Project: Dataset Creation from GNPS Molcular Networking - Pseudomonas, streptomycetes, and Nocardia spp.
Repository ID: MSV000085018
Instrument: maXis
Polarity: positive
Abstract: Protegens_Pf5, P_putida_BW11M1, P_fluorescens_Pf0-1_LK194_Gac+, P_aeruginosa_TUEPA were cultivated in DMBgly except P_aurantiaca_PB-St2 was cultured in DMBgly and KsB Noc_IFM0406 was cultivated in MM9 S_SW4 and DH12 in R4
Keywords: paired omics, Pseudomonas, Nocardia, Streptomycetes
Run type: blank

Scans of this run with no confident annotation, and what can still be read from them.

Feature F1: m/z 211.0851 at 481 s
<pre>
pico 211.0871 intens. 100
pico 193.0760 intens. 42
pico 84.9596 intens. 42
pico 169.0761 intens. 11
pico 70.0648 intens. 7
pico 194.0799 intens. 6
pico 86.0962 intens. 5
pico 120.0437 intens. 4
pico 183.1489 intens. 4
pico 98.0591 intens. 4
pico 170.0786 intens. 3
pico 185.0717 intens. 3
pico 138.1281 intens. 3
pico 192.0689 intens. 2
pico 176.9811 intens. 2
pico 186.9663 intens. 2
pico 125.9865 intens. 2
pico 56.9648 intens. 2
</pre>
Ion C13H11N2O+, likely [M+H]+ of C13H10N2O; structure open.

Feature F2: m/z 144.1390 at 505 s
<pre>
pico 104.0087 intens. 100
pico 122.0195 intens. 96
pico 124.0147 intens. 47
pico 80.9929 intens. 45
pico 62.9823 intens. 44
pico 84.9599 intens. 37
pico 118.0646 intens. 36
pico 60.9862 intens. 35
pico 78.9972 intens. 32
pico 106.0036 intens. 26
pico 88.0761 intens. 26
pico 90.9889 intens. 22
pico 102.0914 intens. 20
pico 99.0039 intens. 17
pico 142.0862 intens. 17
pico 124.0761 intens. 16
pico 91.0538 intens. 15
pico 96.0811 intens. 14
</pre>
Ion C8H18NO+, likely [M+H]+ of C8H17NO; structure open. Much of the strong signal is not assigned to this ion.

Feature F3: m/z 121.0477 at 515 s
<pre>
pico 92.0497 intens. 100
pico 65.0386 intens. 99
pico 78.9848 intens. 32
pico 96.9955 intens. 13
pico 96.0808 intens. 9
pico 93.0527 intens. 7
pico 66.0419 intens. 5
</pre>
Ion C7H6NO+, likely [M+H-H2O]+ of C7H7NO2; structure open. What was isolated is the M+1 isotope of that ion.

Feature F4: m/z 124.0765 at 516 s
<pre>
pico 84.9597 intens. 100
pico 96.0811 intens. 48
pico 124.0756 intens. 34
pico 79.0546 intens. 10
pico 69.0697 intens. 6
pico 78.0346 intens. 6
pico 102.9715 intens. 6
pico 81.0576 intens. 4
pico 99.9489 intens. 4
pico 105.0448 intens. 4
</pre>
Composition C7H10NO+; not identified further. Much of the strong signal is not assigned to this ion.

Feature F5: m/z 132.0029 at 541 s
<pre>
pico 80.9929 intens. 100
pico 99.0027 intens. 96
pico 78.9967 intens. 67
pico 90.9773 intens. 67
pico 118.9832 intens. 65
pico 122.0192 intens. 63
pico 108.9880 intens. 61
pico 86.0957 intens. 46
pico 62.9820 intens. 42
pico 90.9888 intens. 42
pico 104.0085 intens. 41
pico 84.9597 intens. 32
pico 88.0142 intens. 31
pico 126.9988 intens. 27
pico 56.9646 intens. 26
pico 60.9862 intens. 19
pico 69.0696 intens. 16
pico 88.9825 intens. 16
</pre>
Likely metal adduct ion.

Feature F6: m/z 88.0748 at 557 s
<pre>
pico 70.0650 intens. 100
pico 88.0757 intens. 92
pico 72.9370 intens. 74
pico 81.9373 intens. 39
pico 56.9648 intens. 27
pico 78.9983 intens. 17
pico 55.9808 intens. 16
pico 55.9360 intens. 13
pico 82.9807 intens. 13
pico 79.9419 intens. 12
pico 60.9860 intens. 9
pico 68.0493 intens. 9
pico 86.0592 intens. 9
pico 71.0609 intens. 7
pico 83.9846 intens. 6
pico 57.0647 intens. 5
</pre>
Ion C4H10NO+, likely [M+H]+ of C4H9NO; structure open. Much of the strong signal is not assigned to this ion.

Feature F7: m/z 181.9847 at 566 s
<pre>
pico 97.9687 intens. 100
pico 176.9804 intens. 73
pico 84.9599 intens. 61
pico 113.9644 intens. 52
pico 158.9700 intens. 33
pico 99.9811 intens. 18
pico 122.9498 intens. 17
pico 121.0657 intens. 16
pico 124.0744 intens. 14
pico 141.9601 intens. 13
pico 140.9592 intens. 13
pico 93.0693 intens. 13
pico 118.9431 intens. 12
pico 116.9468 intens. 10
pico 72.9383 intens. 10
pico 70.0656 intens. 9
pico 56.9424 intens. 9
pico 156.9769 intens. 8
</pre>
Likely inorganic or metal-containing ion.

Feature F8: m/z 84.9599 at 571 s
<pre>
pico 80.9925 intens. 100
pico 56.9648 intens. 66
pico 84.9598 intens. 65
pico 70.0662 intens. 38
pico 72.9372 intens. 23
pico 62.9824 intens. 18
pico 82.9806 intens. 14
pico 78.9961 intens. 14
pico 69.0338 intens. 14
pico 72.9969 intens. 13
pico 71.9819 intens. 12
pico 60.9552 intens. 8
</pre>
Likely inorganic or metal-containing ion.

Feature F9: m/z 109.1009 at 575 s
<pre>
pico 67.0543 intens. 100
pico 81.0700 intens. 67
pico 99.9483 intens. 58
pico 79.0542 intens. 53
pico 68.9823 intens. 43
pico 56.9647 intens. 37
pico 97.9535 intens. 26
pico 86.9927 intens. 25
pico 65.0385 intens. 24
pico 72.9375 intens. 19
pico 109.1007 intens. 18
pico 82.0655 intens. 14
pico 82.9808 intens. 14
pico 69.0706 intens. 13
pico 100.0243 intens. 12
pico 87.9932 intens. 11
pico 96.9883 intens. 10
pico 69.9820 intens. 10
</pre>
Tentative composition C8H13+.

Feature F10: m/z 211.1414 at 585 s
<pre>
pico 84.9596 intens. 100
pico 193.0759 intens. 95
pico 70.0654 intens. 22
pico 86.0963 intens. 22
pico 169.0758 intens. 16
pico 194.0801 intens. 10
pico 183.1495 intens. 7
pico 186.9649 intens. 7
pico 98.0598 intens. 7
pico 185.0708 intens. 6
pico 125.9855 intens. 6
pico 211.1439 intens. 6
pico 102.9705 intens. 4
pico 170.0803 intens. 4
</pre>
Ion C11H19N2O2+, likely [M+H]+ of C11H18N2O2; structure open.

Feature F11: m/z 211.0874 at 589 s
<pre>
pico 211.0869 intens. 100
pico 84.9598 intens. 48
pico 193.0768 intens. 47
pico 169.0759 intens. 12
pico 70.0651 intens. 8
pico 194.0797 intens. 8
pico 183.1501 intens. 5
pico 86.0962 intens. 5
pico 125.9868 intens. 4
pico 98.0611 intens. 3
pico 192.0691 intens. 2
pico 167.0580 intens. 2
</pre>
Ion C13H11N2O+, likely [M+H]+ of C13H10N2O; structure open.

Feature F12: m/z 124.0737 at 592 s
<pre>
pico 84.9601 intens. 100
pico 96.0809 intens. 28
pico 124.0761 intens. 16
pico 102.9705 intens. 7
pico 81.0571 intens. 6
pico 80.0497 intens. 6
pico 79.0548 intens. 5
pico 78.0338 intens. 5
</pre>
Composition C7H10NO+; not identified further. Much of the strong signal is not assigned to this ion.

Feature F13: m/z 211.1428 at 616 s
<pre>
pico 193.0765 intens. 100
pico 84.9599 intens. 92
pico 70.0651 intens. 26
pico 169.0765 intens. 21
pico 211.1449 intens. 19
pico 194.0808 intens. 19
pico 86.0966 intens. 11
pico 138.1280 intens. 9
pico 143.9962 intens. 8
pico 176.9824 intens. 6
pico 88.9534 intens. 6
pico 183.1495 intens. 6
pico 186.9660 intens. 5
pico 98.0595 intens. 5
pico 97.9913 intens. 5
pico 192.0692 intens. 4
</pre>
Ion C11H19N2O2+, likely [M+H]+ of C11H18N2O2; structure open.

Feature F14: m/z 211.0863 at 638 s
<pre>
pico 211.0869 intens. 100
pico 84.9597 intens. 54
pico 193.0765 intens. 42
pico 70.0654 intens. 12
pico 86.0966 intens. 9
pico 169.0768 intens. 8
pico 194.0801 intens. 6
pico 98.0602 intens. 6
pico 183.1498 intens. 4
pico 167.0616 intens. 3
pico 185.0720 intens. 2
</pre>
Ion C13H11N2O+, likely [M+H]+ of C13H10N2O; structure open.

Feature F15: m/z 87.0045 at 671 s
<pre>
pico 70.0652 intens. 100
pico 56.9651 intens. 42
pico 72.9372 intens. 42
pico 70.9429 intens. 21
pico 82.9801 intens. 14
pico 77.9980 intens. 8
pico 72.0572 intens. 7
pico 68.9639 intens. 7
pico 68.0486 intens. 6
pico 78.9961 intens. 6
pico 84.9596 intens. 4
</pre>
Likely inorganic or metal-containing ion. A better scan would help confirm this.

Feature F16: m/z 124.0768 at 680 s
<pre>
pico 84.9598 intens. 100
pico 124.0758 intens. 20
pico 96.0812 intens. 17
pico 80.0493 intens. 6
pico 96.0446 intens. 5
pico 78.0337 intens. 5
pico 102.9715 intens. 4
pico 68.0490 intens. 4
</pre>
Composition C7H10NO+; not identified further. Much of the strong signal is not assigned to this ion.

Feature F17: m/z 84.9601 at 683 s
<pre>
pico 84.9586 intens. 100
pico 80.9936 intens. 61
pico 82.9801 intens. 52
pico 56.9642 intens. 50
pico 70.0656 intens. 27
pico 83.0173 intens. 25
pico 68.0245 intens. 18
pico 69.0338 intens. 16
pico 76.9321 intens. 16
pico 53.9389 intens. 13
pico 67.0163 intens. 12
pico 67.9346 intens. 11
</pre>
Likely inorganic or metal-containing ion.

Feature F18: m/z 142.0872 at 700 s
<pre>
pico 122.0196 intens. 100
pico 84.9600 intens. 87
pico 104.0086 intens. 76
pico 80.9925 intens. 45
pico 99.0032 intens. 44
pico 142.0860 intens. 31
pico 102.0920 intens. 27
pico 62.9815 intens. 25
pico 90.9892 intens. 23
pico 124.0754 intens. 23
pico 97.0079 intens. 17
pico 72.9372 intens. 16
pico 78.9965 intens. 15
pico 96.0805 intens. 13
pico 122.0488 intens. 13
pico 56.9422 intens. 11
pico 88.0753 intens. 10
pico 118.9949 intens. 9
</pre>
Tentative composition C7H12NO2+. Much of the strong signal is not assigned to this ion.

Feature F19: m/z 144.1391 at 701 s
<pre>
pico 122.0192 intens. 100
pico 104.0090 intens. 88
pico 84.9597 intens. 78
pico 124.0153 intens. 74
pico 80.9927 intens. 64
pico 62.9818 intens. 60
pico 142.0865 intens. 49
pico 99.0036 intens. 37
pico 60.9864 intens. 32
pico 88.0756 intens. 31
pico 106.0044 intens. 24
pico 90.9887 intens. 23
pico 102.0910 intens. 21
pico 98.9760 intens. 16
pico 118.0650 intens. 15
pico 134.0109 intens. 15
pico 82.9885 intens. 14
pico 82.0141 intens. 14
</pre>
Ion C8H18NO+, likely [M+H]+ of C8H17NO; structure open. Much of the strong signal is not assigned to this ion.

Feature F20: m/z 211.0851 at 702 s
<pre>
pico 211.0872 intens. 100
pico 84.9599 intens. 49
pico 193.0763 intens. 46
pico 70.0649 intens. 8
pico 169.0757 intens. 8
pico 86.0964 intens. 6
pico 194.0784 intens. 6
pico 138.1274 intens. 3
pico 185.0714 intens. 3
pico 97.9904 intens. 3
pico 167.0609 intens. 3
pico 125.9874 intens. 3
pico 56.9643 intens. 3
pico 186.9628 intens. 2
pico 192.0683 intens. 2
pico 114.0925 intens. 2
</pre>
Likely calcium adduct ion: CaC7H18NO2Na+.

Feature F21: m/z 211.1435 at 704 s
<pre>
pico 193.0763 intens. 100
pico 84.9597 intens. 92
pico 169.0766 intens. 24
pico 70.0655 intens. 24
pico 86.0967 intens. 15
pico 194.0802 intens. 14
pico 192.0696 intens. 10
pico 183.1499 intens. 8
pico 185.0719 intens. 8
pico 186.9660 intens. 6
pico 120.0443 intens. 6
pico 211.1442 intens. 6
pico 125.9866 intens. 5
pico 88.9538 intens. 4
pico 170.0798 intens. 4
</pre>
Ion C11H19N2O2+, likely [M+H]+ of C11H18N2O2; structure open. Much of the strong signal is not assigned to this ion.

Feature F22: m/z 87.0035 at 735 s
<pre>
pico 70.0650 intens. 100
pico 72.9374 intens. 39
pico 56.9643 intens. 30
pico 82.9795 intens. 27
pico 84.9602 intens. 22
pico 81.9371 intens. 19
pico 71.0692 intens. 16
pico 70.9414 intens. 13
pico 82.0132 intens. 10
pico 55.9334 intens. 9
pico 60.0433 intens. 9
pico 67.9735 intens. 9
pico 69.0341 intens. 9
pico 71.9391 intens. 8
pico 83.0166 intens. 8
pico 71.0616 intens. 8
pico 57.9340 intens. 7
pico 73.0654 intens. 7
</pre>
Likely inorganic or metal-containing ion.

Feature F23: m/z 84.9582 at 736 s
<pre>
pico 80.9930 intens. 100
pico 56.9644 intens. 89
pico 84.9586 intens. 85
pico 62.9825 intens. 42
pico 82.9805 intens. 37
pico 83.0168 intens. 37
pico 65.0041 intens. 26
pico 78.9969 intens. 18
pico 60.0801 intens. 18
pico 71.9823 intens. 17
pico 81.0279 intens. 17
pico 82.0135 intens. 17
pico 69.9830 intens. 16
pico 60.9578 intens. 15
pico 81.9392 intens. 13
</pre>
Likely inorganic or metal-containing ion. A better scan would help confirm this.

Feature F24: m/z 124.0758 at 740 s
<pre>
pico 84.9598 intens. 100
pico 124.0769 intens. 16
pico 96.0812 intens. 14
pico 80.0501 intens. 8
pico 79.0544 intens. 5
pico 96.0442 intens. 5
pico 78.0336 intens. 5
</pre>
Composition C7H10NO+; not identified further. Much of the strong signal is not assigned to this ion.

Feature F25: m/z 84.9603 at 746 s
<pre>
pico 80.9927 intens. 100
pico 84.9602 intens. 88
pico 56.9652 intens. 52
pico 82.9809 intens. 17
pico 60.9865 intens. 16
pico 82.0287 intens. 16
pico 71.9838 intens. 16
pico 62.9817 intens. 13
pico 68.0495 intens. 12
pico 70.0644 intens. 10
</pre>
Likely inorganic or metal-containing ion.
